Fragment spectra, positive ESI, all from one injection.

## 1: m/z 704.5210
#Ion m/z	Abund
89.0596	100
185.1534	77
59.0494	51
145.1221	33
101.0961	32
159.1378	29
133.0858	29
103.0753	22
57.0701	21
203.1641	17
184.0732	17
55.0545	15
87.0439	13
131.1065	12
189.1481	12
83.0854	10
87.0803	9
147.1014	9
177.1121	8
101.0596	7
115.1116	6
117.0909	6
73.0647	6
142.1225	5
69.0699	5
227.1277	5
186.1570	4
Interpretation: Tentative formulas, best first: C38H75NO8P+ (score 0.87, explains 100%). Top candidate: [M+H]+ of C38H74NO8P. If C38H75NO8P+: fragment formulas: 227.1277 C12H19O4+, 203.1641 C11H23O3+, 189.1481 C10H21O3+, 185.1534 C11H21O2+, 184.0732 C5H15NO4P+, 159.1378 C9H19O2+, 147.1014 C7H15O3+, 145.1221 C8H17O2+, 142.1225 C8H16NO+, 131.1065 C7H15O2+, 117.0909 C6H13O2+, 115.1116 C7H15O+, 103.0753 C5H11O2+, 101.0961 C6H13O+, 101.0596 C5H9O2+, 87.0803 C5H11O+, 87.0439 C4H7O2+, 83.0854 C6H11+, 73.0647 C4H9O+, 69.0699 C5H9+, 59.0494 C3H7O+, 57.0701 C4H9+, 55.0545 C4H7+. It comes off at 5.9 min.

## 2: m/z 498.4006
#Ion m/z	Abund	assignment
89.0596	100	C4H9O2+
283.1749	83	C12H27O7+
133.0858	64	C6H13O3+
201.1119	27	C10H17O4+
177.1121	19	C8H17O4+
87.0440	18	C4H7O2+
185.1535	17	C11H21O2+
101.0597	17	C5H9O2+
97.1012	14	C7H13+
83.0855	13	C6H11+
69.0700	12	C5H9+
59.0494	10	C3H7O+
151.0964	10	C6H15O4+
195.1223	10	C8H19O5+
239.1486	8	C10H23O6+
111.1168	8	C8H15+
57.0701	7	C4H9+
284.1776	7
95.0856	6	C7H11+
81.0699	6	C6H9+
109.1011	6	C8H13+
107.0703	6	C4H11O3+
455.2163	6
125.1325	5	C9H17+
453.2440	5
125.0961	5	C8H13O+
55.0544	5	C4H7+
121.1011	5	C9H13+
93.0699	4	C7H9+
107.0853	4	C8H11+
293.1750	4
Interpretation: Tentative composition C25H56NO8+. It comes off at 5.9 min.
Structure candidates for C25H52O8 [M+NH4]+, most likely first: 0.09 OCCCCCCCCCCCCCOCCOCCOCCOCCOCCOCCO (in silico); 0.03 CCCCCCCCCCCC(O)COCCOCCOCCOCCOCCOCCO (in silico); 0.88 none of these

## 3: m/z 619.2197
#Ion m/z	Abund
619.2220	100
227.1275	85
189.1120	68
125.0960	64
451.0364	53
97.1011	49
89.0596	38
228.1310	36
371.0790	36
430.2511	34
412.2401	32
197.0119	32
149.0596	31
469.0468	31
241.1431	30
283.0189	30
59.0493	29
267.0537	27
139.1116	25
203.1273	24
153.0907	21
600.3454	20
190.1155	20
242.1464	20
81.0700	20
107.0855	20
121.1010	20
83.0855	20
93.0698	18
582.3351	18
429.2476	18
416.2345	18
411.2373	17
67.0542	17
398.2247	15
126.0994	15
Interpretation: Small ions: 139.1116 C9H15O+, 125.0960 C8H13O+, 121.1010 C9H13+, 107.0855 C8H11+, 97.1011 C7H13+, 93.0698 C7H9+, 89.0596 C4H9O2+, 83.0855 C6H11+, 81.0700 C6H9+, 67.0542 C5H7+, 59.0493 C3H7O+. It comes off at 6.0 min.

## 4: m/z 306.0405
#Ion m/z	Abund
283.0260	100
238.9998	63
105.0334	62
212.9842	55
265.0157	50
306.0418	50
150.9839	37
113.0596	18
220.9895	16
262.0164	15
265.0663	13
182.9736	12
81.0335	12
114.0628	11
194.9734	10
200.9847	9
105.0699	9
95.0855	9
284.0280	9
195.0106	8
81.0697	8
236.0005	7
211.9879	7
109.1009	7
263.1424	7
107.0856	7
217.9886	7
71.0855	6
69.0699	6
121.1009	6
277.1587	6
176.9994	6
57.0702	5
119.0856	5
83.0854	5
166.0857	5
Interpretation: Likely iron adduct ion: FeC13H16NO4+. It comes off at 6.0 min.

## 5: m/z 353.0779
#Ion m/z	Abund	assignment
311.1258	100
142.9384	57	C2KO5+
95.0854	24	C7H11+
312.1290	21
353.0782	21	C18H18KO5+ precursor
81.0699	20	C6H9+
109.1010	17	C8H13+
105.0335	16	C7H5O+
93.0697	16	C7H9+
67.0543	13	C5H7+
107.0854	13	C8H11+
261.2210	12
121.1010	11	C9H13+
135.1169	10	C10H15+
83.0854	9	C6H11+
57.0701	8	C4H9+
125.0961	8	C8H13O+
69.0699	7	C5H9+
97.1012	7	C7H13+
71.0855	7	C5H11+
99.0804	7	C6H11O+
123.1168	7
131.0854	7	C10H11+
79.0542	7	C6H7+
149.1322	7
133.1011	7	C10H13+
105.0698	7	C8H9+
119.0855	6	C9H11+
159.1164	6	C12H15+ (C6H3KO5 lost)
147.1167	6	C11H15+
89.0596	6
85.0647	6	C5H9O+
99.0439	6	C5H7O2+
123.0806	6	C8H11O+
173.1322	6
109.0647	5	C7H9O+
Interpretation: C18H18KO5+; most likely C18H18O5 as [M+K]+. No structure assigned. This scan alone may not settle the call. It comes off at 6.0 min.

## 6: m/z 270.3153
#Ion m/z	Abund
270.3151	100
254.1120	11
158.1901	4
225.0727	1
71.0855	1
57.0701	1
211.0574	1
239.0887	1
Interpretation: Ion formula C18H40N+; adduct and structure open. It comes off at 6.1 min.

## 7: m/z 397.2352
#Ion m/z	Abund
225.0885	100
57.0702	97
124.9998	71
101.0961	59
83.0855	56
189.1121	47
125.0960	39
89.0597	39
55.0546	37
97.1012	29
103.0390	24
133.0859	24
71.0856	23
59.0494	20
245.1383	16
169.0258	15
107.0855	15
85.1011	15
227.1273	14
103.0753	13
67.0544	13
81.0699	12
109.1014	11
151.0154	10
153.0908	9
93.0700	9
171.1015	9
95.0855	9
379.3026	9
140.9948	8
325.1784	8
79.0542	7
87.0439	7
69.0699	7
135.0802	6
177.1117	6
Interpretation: Small ions: 171.1015 C9H15O3+, 135.0802 C9H11O+, 133.0859 C6H13O3+, 125.0960 C8H13O+, 109.1014 C8H13+, 107.0855 C8H11+, 103.0753 C5H11O2+, 103.0390 C4H7O3+, 101.0961 C6H13O+, 97.1012 C7H13+, 95.0855 C7H11+, 93.0700 C7H9+, 89.0597 C4H9O2+, 87.0439 C4H7O2+, 85.1011 C6H13+, 83.0855 C6H11+, 81.0699 C6H9+, 79.0542 C6H7+, 71.0856 C5H11+, 69.0699 C5H9+, 67.0544 C5H7+, 59.0494 C3H7O+, 57.0702 C4H9+, 55.0546 C4H7+. Tentative formulas, best first: C18H38O7P+ (score 0.41, explains 97%). It comes off at 6.2 min.

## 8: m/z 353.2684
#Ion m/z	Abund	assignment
261.2210	100	C18H29O+ (C3H8O3 lost)
81.0698	71	C6H9+
95.0854	70	C7H11+
109.1011	48	C8H13+
67.0543	44	C5H7+
121.1011	37	C9H13+
135.1167	33	C10H15+
93.0698	32	C7H9+
243.2103	31	C18H27+ (C3H10O4 lost)
149.1322	28	C11H17+
107.0854	28	C8H11+
123.1166	27	C9H15+
353.2716	26	C21H37O4+ precursor
173.1323	21	C13H17+ (C8H20O4 lost)
71.0855	20	C5H11+
159.1166	19	C12H15+ (C9H22O4 lost)
133.1009	18	C10H13+
163.1478	17	C12H19+ (C9H18O4 lost)
57.0701	17	C4H9+
147.1166	17	C11H15+
131.0855	16	C10H11+
161.1322	15	C12H17+ (C9H20O4 lost)
145.1011	15	C11H13+
89.0596	15
119.0855	15	C9H11+
69.0699	15	C5H9+
79.0542	14	C6H7+
83.0854	13	C6H11+
187.1479	13	C14H19+ (C7H18O4 lost)
335.2524	13
105.0698	13	C8H9+
312.1275	12
262.2245	12
137.1324	12	C10H17+
85.1011	11	C6H13+
99.0804	11	C6H11O+
Interpretation: A weak lead: MG 18:3, C21H36O4, [M+H]+. It comes off at 6.2 min.

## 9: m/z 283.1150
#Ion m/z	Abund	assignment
283.1149	100	C12H20NaO6+ precursor
266.1121	75
89.0596	10	C4H9O2+ (C8H11NaO4 lost)
251.0886	10	C11H16NaO5+ (CH4O lost)
267.1152	8
95.0854	5	C7H11+ (C5H9NaO6 lost)
133.0858	5	C6H13O3+ (C6H7NaO3 lost)
113.0232	4	C5H5O3+ (C7H15NaO3 lost)
109.1011	4	C8H13+ (C4H7NaO6 lost)
81.0691	4	C6H9+
237.0724	4	C10H14NaO5+ (C2H6O lost)
71.0848	4	C5H11+
99.0439	4	C5H7O2+ (C7H13NaO4 lost)
69.0693	3	C5H9+
57.0695	3	C4H9+
Interpretation: Tentative composition C12H20NaO6+. This ion alone may not settle the call. It comes off at 6.3 min.

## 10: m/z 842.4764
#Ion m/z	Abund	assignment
115.0753	100	C6H11O2+
Interpretation: Tentative composition C36H78NO16P2+. This ion alone may not settle the call. It comes off at 6.4 min.

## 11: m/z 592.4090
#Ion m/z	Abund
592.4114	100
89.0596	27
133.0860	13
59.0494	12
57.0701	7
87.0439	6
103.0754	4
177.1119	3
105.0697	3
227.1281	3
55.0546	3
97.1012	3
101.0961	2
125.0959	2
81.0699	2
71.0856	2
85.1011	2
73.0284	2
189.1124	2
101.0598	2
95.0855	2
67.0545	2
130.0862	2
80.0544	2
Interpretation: Small ions: 133.0860 C6H13O3+, 130.0862 C6H12NO2+, 125.0959 C8H13O+, 105.0697 C8H9+, 103.0754 C5H11O2+, 101.0961 C6H13O+, 101.0598 C5H9O2+, 97.1012 C7H13+, 95.0855 C7H11+, 89.0596 C4H9O2+, 87.0439 C4H7O2+, 85.1011 C6H13+, 81.0699 C6H9+, 73.0284 C3H5O2+, 71.0856 C5H11+, 67.0545 C5H7+, 59.0494 C3H7O+, 57.0701 C4H9+, 55.0546 C4H7+. It comes off at 6.7 min.

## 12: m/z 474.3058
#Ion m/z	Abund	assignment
74.0964	100
115.0753	91	C6H11O2+
236.1491	46	C10H22NO5+
89.0595	31	C4H9O2+
75.0998	23
229.1431	22	C12H21O4+
319.1355	16
69.0699	15	C5H9+
456.3688	13
83.0857	12	C6H11+
59.0494	10	C3H7O+
57.0702	10	C4H9+
95.0857	9	C7H11+
457.2794	9	C24H41O8+ (NH3 lost)
71.0857	9	C5H11+
97.0649	9	C6H9O+
133.0857	8	C6H13O3+
377.3284	7
107.0855	5	C8H11+
55.0546	4	C4H7+
145.1226	4	C8H17O2+
87.0441	4	C4H7O2+
Interpretation: Tentative composition C24H44NO8+. It comes off at 6.7 min.

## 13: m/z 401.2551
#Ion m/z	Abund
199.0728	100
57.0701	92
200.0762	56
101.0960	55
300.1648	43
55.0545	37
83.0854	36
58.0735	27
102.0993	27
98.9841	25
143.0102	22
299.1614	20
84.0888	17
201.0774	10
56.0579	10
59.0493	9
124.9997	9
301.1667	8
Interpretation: Small ions: 101.0960 C6H13O+, 83.0854 C6H11+, 59.0493 C3H7O+, 57.0701 C4H9+, 55.0545 C4H7+. It comes off at 6.7 min.

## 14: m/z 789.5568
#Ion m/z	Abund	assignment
89.0596	100	C4H9O2+
133.0858	48	C6H13O3+
57.0701	24	C4H9+
71.0855	21	C5H11+
85.1011	20	C6H13+
87.0440	17	C4H7O2+
177.1120	14	C8H17O4+
117.0909	10	C6H13O2+
73.0648	10	C4H9O+
693.4747	7
130.0862	5
131.0702	4	C6H11O3+
Interpretation: [M+H]+ of C39H80O15; a weak lead is CCCCCCCCCCCOCCOCCOCCOCCOCCOCCOCCOCCOCCOCCOCCOCCOCCOCCO or something close to it. Likely class: Organooxygen compounds. It comes off at 6.8 min.
Structure candidates for C39H80O15 [M+H]+, most likely first: 0.34 CCCCCCCCCCCOCCOCCOCCOCCOCCOCCOCCOCCOCCOCCOCCOCCOCCOCCO; 0.66 none of these

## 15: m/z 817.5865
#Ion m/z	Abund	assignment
89.0596	100	C4H9O2+
133.0858	65	C6H13O3+
177.1120	20	C8H17O4+
87.0440	17	C4H7O2+
130.0862	6
131.0702	5	C6H11O3+
Interpretation: [M+H]+ of C41H84O15; a weak lead is CCCCCCCCCCCCCOCCOCCOCCOCCOCCOCCOCCOCCOCCOCCOCCOCCOCCOCCO or something close to it. It comes off at 7.4 min.
Structure candidates for C41H84O15 [M+H]+, most likely first: 0.54 CCCCCCCCCCCCCOCCOCCOCCOCCOCCOCCOCCOCCOCCOCCOCCOCCOCCOCCO; 0.46 none of these

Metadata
Source given for the study: built environment
Instrument: Q Exactive
Preparation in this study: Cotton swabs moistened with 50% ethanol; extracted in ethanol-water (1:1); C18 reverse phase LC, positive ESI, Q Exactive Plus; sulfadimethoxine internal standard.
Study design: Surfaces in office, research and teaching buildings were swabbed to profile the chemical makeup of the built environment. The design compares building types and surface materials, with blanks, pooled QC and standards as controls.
Material: linoleum surface swab
Surface location: floor_by_exit
Method: C18 positive ESI Q Exactive Plus
Setting: research building
Extract: 50% ethanol
Project: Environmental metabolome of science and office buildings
Tags: built environment
MassIVE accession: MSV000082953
